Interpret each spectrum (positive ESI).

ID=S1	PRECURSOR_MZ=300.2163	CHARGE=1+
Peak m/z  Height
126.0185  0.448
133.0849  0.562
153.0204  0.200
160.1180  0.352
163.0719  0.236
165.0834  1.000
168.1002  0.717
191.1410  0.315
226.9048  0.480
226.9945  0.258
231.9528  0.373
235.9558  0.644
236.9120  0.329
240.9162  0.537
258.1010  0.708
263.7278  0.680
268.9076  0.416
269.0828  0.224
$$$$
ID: Tentative composition C16H30NO4+. Much of the strong signal is not assigned to this ion. Observed at 13.0 min.

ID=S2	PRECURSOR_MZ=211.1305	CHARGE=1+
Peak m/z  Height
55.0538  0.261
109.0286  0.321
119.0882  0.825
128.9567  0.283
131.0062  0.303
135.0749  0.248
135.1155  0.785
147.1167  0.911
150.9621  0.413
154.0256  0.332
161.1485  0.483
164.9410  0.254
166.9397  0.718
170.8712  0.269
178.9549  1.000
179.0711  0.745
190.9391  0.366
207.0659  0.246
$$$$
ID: Formula: undetermined. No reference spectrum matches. Observed at 13.0 min.

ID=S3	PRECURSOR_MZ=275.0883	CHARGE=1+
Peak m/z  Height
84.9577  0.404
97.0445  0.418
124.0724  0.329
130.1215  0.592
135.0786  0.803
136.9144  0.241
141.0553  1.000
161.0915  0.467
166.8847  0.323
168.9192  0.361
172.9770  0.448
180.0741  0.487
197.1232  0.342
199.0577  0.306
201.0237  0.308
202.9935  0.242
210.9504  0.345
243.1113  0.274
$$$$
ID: Tentative composition C13H16NaO5+. This ion alone may not settle the call. Much of the strong signal is not assigned to this ion. Observed at 13.0 min.

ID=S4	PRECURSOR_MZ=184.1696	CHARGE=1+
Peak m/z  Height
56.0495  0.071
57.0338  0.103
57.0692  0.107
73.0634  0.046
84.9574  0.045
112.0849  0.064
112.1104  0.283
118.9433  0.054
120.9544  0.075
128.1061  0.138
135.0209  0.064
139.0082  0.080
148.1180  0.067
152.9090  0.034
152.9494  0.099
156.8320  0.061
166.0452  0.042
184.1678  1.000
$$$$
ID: Likely formula C11H21NO ([M+H]+, ion C11H22NO+). Observed at 13.1 min.

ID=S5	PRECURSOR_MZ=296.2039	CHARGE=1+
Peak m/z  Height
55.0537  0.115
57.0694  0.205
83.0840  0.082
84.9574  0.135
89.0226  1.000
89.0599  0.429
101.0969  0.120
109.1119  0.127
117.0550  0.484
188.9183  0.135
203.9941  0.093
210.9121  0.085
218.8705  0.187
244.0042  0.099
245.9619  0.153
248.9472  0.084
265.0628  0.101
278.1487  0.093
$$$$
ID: Formula: undetermined. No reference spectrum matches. Observed at 13.1 min.

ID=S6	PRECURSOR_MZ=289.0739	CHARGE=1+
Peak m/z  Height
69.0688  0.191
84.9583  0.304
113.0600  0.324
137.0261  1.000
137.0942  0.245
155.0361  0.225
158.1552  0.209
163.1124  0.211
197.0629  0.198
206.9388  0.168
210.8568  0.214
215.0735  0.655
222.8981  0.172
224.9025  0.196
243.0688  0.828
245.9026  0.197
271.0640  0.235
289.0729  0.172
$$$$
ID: Precursor loses H2O to 271.0640, CH2O2 to 243.0688, C2H2O3 to 215.0735. Formula: undetermined. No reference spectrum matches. Observed at 13.1 min.

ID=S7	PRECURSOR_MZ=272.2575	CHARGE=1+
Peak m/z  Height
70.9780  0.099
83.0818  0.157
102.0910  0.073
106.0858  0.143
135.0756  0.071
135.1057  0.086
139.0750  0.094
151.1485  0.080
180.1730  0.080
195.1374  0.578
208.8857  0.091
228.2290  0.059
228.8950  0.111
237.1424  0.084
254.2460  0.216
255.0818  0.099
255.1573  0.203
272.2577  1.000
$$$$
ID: Tentative composition C16H34NO2+. Observed at 13.1 min.

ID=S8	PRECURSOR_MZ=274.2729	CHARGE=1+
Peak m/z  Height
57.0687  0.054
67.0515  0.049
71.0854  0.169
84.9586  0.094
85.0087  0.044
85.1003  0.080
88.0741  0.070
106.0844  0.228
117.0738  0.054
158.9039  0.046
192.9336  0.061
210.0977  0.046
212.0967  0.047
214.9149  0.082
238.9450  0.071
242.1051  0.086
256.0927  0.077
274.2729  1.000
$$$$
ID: Tentative composition C16H36NO2+. Observed at 13.1 min.

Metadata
Organism or sample type: Mus musculus
Acquired on: 6545 Q-TOF LC/MS
Run details: treatment: untreated; latitude and longitude as deposited: 40.00 N, 83.02 W; material: bronchoalveolar lavage fluid; health: healthy; extract: chloroform-methanol-water (1:3:1)
Title: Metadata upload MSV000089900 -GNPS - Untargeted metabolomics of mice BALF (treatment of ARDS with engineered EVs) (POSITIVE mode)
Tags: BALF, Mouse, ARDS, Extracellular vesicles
